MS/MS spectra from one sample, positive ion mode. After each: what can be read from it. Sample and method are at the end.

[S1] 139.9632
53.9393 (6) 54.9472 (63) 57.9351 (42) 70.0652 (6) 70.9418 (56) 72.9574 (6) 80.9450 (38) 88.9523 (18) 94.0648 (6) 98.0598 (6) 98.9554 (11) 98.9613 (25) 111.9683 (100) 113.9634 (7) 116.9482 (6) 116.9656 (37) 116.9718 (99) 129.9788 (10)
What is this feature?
Likely inorganic or metal-containing ion. Confidence 0.80. Eluted at 386 s.

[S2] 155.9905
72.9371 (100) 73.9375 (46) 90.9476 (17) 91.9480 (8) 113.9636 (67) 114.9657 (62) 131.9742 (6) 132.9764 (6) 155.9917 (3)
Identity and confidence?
Likely inorganic or metal-containing ion. Confidence 0.80. Eluted at 387 s.

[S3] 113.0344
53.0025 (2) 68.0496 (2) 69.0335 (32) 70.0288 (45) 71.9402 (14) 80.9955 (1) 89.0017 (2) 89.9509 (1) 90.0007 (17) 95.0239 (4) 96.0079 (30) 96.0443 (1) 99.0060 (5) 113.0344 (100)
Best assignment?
[M+H]+ of C4H4N2O2; a weak lead is Uracil, O=c1cc[nH]c(=O)[nH]1 or something close to it. Class: Diazines. Confidence 0.57. Eluted at 387 s.
Structure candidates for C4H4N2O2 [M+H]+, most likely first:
  0.40 Uracil, O=c1cc[nH]c(=O)[nH]1
  0.60 other
Assigned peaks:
  m/z 70.0288 C3H4NO+ loss of HNCO
  m/z 95.0239 C4H3N2O+ loss of H2O
  m/z 96.0079 C4H2NO2+ loss of NH3
  m/z 113.0344 precursor

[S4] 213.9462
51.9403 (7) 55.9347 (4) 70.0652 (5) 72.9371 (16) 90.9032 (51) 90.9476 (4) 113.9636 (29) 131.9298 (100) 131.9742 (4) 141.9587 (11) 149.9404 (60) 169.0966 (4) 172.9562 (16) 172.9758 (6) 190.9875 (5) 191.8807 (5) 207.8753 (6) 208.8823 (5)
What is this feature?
Likely inorganic or metal-containing ion. Confidence 0.80. Eluted at 388 s.

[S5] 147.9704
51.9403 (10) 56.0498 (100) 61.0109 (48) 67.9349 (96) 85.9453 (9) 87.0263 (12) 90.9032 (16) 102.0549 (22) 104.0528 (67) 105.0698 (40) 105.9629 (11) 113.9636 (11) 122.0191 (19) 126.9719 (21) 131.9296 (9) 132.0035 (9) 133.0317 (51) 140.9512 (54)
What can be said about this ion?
Likely inorganic or metal-containing ion. A better scan would help confirm this. Confidence 0.78. Eluted at 389 s.

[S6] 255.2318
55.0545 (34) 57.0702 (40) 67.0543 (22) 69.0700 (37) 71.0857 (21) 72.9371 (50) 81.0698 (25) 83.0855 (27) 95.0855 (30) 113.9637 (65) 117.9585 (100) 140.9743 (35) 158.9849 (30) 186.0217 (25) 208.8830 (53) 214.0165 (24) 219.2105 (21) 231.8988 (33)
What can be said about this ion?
The ion is C16H31O2+. Some main peaks are unassigned, so the spectrum may be mixed. Eluted at 389 s.

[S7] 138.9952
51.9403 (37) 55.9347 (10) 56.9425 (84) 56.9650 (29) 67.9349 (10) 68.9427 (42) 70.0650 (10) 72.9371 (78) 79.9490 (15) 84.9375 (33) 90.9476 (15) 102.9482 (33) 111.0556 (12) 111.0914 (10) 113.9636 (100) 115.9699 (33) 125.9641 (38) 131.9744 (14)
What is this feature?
Likely inorganic or metal-containing ion. Confidence 0.80. Eluted at 390 s.

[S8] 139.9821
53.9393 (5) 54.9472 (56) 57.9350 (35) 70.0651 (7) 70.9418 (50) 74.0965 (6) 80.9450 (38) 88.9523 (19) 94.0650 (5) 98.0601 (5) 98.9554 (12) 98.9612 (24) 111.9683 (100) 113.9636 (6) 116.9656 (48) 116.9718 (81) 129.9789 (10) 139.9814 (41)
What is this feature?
Likely inorganic or metal-containing ion. Confidence 0.80. Eluted at 390 s.

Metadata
Species: Mus musculus
Mass spectrometer: Q Exactive
Preparation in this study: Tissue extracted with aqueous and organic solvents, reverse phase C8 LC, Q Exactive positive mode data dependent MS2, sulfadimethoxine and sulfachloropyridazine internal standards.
This injection: time: 12 days post infection; treatment: uninfected control; setting: jejunum; distance from anus: 35 cm; material: small intestine tissue; method: C8 reverse phase, positive mode, Q Exactive ddMS2; health: healthy
Study: Mice GIMap Small-Intestine Positive
